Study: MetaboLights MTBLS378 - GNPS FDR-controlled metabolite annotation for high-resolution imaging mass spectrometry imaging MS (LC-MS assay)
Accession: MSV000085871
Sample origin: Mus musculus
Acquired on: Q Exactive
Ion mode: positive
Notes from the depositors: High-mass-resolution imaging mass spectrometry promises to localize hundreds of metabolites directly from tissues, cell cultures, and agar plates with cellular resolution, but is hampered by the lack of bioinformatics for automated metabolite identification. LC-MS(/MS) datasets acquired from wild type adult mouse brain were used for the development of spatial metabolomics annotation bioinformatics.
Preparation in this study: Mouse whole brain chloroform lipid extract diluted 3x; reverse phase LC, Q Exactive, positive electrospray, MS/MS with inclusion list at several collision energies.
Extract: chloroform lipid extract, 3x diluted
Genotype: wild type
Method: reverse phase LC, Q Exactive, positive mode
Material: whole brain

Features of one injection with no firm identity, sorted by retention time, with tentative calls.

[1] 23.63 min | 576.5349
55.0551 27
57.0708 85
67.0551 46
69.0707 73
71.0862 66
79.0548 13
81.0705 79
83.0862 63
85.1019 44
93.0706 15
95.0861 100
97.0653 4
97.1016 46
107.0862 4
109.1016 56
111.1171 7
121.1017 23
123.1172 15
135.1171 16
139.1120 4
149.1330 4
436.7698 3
Ion C37H70NO3+, likely [M+NH4]+ of C37H66O3; structure open. Confidence 0.74.
Candidates for C37H66O3 [M+NH4]+, with the chance of each: Epomusenin A, CCCCCCCCCCCCC=CCCC1OC1CCCCCCCCCCCCCCC1=CC(C)OC1=O 7%; CCCCCCCCCCCCCCC1OC1CCC=CCCCCCCCCCCCCC1=CC(C)OC1=O (in silico) 4%; something else 89%

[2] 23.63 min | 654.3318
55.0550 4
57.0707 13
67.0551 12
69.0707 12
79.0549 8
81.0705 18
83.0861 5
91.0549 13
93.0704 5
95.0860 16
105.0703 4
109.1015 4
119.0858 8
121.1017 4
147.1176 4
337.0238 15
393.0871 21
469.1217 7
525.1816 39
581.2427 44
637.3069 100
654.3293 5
Mass differences fit NH3 to 637.3069. [M+NH4]+ of C33H50O8P2; best candidate, uncertain: CC(C)(C)c1ccc(OP2(=O)OCC3(CO2)COP(=O)(Oc2ccc(C(C)(C)C)cc2C(C)(C)C)OC3)c(C(C)(C)C)c1. Confidence 0.60.
Candidates for C33H50O8P2 [M+NH4]+, with the chance of each: CC(C)(C)c1ccc(OP2(=O)OCC3(CO2)COP(=O)(Oc2ccc(C(C)(C)C)cc2C(C)(C)C)OC3)c(C(C)(C)C)c1 60%; something else 40%

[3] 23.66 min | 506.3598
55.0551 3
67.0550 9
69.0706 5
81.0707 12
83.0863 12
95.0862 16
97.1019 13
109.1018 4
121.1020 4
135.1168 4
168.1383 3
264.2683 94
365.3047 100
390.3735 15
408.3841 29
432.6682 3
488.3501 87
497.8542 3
Mass differences fit H2O to 488.3501, H3PO4 to 408.3841. Composition C26H53NO6P+; not identified further.

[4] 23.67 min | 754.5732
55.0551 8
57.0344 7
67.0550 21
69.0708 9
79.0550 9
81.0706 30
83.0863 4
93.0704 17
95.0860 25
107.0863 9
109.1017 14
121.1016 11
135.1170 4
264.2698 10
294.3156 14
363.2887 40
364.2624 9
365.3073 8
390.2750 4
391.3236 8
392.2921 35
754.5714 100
By mass alone: 95.0860 C7H11+, 81.0706 C6H9+, 67.0550 C5H7+. No confident formula. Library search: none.

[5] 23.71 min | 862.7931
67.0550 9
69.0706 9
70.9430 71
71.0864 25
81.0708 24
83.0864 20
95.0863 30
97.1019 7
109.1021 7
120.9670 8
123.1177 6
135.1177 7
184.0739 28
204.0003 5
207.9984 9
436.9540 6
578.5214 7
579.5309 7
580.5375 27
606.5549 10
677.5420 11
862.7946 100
By mass alone: 95.0863 C7H11+, 81.0708 C6H9+, 71.0864 C5H11+. No confident formula. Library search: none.

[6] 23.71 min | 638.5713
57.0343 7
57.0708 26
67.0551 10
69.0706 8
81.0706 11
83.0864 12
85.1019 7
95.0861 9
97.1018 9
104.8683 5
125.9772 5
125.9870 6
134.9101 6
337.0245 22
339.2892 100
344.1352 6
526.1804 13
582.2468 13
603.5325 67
Composition C39H76NO5+; not identified further.

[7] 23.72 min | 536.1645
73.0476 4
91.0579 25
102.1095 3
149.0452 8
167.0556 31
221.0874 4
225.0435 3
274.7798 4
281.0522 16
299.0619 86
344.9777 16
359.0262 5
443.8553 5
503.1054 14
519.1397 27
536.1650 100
Mass differences fit NH3 to 519.1397. By mass alone: 149.0452 C5H9O5+. No confident formula. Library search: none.

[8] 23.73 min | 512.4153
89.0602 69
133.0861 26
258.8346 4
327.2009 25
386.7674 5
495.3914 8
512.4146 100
Mass differences fit NH3 to 495.3914. By mass alone: 89.0602 C4H9O2+. Commonly read as 89.0602 (polyethylene glycol unit), though other structures fit. No confident formula. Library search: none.
